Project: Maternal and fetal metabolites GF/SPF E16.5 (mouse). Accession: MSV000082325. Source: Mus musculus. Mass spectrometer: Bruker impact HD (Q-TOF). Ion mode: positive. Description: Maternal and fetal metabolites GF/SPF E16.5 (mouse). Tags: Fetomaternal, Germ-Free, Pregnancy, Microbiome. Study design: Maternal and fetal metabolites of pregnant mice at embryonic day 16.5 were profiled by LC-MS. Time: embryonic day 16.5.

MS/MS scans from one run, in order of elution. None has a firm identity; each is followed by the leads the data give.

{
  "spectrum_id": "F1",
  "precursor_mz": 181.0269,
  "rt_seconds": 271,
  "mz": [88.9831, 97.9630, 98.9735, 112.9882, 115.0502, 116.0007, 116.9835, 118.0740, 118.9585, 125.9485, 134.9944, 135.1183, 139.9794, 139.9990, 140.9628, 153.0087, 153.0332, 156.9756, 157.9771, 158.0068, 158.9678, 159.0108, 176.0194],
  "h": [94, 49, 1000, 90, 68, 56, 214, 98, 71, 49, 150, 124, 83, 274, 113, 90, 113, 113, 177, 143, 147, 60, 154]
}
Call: Likely calcium adduct ion: CaC6H9N2O2+. Confidence 0.89.

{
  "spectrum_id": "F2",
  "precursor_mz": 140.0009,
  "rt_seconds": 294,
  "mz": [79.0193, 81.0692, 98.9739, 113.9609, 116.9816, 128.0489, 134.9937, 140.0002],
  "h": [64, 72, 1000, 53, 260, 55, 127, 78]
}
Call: Reads as inorganic or metal-containing ion. Confidence 0.80.

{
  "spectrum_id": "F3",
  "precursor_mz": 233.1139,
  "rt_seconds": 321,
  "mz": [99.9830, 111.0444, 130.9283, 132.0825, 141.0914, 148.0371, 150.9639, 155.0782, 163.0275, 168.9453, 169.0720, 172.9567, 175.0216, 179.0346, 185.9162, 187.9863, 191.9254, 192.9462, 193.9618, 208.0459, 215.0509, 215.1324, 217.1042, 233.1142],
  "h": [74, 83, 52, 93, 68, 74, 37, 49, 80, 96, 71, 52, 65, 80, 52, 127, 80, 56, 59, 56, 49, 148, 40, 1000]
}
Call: Not annotated.

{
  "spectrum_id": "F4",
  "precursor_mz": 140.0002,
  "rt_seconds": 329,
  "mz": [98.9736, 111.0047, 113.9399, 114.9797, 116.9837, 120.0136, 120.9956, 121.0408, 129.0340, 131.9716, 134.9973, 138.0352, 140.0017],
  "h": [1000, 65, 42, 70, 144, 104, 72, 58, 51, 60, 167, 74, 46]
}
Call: Reads as inorganic or metal-containing ion. Confidence 0.80.

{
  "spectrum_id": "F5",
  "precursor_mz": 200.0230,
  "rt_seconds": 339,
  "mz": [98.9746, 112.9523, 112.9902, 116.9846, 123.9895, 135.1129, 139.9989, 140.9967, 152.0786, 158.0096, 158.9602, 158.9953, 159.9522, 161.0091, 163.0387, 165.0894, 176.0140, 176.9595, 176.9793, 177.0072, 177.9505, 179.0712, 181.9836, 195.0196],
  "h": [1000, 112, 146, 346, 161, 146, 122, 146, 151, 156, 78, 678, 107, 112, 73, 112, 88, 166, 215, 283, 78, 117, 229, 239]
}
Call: Candidate ion formulas, none certain: C7H7ClN3O2+ (39% of fragment height).

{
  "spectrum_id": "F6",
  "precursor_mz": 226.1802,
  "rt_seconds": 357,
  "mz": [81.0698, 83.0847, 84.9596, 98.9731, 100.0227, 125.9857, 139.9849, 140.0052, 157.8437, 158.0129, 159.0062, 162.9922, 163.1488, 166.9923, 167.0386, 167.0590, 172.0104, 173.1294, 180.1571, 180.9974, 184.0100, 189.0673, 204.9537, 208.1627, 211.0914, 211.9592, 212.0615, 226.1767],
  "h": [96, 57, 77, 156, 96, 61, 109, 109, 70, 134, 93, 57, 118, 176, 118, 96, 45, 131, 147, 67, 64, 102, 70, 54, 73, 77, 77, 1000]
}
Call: No annotation.

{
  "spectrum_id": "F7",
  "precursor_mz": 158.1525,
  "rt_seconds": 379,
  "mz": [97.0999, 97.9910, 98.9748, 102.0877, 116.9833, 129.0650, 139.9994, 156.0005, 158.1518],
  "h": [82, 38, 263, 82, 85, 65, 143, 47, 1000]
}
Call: Unassigned.

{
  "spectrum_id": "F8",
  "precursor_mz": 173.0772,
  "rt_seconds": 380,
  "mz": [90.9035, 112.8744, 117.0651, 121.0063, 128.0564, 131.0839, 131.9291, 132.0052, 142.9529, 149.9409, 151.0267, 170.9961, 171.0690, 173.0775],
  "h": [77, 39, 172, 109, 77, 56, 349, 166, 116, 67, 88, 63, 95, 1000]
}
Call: Neutral losses: CH3NO to 128.0564.

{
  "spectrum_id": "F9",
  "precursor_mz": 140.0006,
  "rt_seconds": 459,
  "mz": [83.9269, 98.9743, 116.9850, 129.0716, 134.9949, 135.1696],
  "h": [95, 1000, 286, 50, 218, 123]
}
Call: Reads as inorganic or metal-containing ion. Confidence 0.80.

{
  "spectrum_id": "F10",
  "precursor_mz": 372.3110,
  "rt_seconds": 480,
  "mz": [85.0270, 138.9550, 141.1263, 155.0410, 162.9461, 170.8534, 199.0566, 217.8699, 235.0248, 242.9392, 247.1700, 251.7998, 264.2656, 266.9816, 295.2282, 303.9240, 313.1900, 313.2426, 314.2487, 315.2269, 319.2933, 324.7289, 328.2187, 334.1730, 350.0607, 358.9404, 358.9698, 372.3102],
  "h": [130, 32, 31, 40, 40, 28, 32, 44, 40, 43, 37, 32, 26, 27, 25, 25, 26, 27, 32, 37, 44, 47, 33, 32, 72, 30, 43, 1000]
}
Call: Ion formula probably C21H42NO4+.

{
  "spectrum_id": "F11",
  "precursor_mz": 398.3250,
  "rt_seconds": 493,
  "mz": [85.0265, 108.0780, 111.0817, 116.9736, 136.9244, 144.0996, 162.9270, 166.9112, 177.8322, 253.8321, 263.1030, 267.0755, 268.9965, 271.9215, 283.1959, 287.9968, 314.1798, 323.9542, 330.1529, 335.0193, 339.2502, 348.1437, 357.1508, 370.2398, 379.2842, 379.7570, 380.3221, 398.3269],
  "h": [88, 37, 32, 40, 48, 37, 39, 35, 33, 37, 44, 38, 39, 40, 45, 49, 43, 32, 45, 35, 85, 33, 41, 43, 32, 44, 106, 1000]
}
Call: Composition C23H44NO4+; not identified further. This scan alone may not settle the call.

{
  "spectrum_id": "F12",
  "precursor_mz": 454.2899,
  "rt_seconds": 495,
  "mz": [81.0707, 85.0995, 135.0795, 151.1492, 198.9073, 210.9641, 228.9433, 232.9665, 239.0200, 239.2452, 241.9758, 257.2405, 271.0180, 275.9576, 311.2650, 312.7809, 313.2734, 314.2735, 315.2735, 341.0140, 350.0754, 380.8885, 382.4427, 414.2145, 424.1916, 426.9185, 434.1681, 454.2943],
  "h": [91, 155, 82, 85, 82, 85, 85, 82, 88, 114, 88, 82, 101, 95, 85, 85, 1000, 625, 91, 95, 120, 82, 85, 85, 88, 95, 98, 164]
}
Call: Ion formula probably C21H45NO7P+. Confidence 0.63.
Annotated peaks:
- 81.0707 = C6H9+
- 135.0795 = C9H11O+
- 313.2734 = C19H37O3+
- 454.2943 = precursor

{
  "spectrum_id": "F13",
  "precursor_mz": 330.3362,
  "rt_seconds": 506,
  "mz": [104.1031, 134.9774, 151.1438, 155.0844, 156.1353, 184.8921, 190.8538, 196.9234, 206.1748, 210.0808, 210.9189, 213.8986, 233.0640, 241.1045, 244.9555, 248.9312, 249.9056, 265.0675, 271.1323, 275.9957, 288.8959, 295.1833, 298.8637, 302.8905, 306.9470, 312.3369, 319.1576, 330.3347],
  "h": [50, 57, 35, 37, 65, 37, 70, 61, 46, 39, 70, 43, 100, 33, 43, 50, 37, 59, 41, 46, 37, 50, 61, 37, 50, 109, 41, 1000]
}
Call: Ion formula probably C20H44NO2+.

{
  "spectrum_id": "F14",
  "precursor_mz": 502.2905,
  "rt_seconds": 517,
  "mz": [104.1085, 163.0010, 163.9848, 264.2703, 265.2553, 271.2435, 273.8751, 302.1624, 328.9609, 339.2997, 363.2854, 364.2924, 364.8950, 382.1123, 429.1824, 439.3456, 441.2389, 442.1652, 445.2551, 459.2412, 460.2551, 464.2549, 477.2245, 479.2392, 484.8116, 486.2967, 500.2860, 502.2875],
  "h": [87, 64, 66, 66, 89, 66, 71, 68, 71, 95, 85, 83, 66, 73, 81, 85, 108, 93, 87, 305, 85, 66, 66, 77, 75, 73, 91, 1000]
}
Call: Composition C23H46NNaO7P+; not identified further. Another ion of the same compound would help confirm this.

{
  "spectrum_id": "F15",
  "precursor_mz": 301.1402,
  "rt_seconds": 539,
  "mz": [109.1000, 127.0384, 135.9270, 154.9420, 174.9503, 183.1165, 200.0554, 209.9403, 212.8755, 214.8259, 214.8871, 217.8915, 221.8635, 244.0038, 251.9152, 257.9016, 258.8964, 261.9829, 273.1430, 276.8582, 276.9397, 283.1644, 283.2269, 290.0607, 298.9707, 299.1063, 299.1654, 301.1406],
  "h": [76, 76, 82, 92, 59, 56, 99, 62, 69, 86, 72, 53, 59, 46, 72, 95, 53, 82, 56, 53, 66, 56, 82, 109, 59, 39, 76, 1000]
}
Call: Composition C16H22NaO4+; not identified further. Another ion of the same compound would help confirm this.

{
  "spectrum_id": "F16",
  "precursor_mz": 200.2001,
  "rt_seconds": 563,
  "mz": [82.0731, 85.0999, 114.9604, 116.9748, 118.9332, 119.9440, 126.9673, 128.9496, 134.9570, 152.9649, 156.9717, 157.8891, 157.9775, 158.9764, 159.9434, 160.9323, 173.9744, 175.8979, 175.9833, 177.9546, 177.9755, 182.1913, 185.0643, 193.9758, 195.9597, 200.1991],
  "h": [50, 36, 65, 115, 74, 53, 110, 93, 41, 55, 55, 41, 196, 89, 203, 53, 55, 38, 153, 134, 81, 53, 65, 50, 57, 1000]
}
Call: Ion formula probably C12H26NO+. The call may need more than this one scan.

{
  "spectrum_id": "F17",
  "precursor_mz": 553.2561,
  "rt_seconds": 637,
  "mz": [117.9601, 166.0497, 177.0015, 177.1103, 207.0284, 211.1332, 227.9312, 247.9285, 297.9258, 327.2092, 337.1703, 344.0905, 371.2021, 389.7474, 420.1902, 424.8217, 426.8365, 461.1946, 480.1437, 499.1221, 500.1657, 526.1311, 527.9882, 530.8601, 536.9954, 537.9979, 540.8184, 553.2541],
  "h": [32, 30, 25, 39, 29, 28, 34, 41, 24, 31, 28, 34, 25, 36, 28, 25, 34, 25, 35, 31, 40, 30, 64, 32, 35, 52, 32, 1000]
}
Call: Ion formula probably C33H38NaO6+. Another ion of the same compound would help confirm this.

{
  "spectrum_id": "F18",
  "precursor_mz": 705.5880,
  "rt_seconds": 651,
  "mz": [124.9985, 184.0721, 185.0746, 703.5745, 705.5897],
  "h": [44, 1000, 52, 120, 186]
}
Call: Composition C39H82N2O6P+; not identified further. Class: Sphingolipids. Confidence 1.00.
Annotated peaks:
- 184.0721 = C5H15NO4P+
- 705.5897 = precursor

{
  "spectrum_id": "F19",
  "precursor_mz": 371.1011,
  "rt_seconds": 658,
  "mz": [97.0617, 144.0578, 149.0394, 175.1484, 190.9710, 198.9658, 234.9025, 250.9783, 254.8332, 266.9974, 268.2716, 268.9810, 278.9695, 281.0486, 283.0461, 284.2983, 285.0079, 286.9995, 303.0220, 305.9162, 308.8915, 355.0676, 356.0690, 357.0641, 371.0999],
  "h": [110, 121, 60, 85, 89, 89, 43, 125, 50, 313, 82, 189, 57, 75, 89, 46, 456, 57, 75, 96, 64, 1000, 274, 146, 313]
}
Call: Reads as siloxane background ion. Confidence 0.95.
